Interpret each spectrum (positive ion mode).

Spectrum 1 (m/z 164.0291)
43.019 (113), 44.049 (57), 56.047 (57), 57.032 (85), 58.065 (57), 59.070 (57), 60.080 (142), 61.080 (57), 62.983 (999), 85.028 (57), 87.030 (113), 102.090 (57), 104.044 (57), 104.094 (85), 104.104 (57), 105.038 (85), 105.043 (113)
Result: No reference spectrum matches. No formula scored well. Small ions: 57.032 C3H5O+. RT = 5.7 min

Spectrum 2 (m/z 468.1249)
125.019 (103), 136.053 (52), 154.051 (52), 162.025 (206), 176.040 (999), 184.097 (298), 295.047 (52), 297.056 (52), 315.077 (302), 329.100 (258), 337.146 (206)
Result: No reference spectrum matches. Ranked ion formulas (unconfirmed): C20H26N3O6S2+ (score 0.27, explains 100%). RT = 5.7 min

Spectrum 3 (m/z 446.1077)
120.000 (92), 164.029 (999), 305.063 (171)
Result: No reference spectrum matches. No formula scored well. RT = 5.7 min

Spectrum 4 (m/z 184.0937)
86.097 (999, C5H12N+), 98.982 (500), 102.097 (500), 125.000 (500), 125.021 (500, C4H6NaO3+)
Result: Likely formula C7H15NO3 ([M+Na]+, ion C7H15NNaO3+). Class: Organonitrogen compounds. This ion alone may not settle the call. Estimated probability 0.76. RT = 5.7 min

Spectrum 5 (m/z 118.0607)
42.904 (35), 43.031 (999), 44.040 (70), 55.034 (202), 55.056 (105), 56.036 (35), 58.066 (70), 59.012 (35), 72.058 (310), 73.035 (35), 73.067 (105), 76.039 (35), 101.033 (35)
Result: Likely formula C3H7N3O2 ([M+H]+, ion C3H8N3O2+). Some main peaks are unassigned, so the spectrum may be mixed. RT = 5.7 min

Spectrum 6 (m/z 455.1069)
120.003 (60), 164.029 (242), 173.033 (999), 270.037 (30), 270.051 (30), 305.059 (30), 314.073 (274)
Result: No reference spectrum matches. Ranked ion formulas (unconfirmed): C14H23N4O11S+ (score 0.17, explains 100%). RT = 5.8 min

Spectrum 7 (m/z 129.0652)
56.049 (501, C3H6N+), 66.035 (133, C4H4N+), 83.059 (999, C4H7N2+)
Result: Tentatively 2-Amino-4-cyanobutanoic acid, N#CCCC(N)C(=O)O (C5H8N2O2, [M+H]+). Class: Carboxylic acids and derivatives. Estimated probability 0.68. RT = 5.8 min.
Candidates for C5H8N2O2 [M+H]+, with the chance of each: 0.68 2-Amino-4-cyanobutanoic acid, N#CCCC(N)C(=O)O; 0.07 1,2,3,4-tetrahydropyridazine-3-carboxylic acid, O=C(O)C1CC=CNN1; 0.07 1,2,3,6-tetrahydropyrazine-2-carboxylic acid, O=C(O)C1CN=CCN1; 0.18 something else

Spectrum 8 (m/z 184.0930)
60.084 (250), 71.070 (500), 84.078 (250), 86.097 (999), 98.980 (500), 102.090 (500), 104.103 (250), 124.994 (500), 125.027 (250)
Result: Ion formula C7H15NNaO3+; adduct and structure open. This ion alone may not settle the call. RT = 5.7 min

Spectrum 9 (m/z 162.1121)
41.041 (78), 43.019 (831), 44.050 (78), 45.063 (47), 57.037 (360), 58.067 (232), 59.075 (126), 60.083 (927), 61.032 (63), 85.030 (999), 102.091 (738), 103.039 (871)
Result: Ion formula C7H16NO3+; adduct and structure open. A better scan would help confirm this. Some main peaks are unassigned, so the spectrum may be mixed. RT = 5.7 min

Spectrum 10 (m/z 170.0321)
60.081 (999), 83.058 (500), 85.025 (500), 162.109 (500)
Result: Ion formula C4H9KN3O2+; adduct and structure open. This ion alone may not settle the call. Some main peaks are unassigned, so the spectrum may be mixed. RT = 5.7 min

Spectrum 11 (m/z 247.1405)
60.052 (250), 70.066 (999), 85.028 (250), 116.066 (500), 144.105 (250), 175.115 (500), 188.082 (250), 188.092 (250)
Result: Ion formula probably C9H19N4O4+. A better scan would help confirm this. Some main peaks are unassigned, so the spectrum may be mixed. RT = 5.6 min

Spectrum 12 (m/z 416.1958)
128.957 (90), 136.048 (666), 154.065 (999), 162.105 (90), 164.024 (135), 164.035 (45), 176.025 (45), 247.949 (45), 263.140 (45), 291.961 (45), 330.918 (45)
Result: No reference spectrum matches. No formula scored well. RT = 5.7 min

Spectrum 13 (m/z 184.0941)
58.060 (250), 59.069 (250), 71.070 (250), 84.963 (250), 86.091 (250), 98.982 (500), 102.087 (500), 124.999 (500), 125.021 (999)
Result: Ion formula C7H15NNaO3+; adduct and structure open. This ion alone may not settle the call. Some main peaks are unassigned, so the spectrum may be mixed. RT = 5.7 min

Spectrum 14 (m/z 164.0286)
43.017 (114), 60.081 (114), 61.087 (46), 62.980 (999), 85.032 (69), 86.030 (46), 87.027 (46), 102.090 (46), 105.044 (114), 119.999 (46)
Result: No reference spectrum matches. No formula scored well. RT = 5.8 min

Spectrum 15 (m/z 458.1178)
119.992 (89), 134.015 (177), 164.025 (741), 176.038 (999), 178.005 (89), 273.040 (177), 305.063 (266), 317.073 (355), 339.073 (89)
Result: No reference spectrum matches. Ranked ion formulas (unconfirmed): C21H20N3O9+ (score 0.14, explains 100%). Neutral losses: C12H20O10 to 134.015. RT = 5.7 min

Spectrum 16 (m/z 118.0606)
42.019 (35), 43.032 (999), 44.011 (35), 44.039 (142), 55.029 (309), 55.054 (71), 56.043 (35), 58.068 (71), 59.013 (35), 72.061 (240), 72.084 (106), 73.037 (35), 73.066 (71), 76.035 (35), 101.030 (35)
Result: Likely formula C3H7N3O2 ([M+H]+, ion C3H8N3O2+). Some main peaks are unassigned, so the spectrum may be mixed. RT = 5.7 min

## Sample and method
Organism: Homo sapiens
Mass spectrometer: ABI Sciex 6600 TripleTOF
Study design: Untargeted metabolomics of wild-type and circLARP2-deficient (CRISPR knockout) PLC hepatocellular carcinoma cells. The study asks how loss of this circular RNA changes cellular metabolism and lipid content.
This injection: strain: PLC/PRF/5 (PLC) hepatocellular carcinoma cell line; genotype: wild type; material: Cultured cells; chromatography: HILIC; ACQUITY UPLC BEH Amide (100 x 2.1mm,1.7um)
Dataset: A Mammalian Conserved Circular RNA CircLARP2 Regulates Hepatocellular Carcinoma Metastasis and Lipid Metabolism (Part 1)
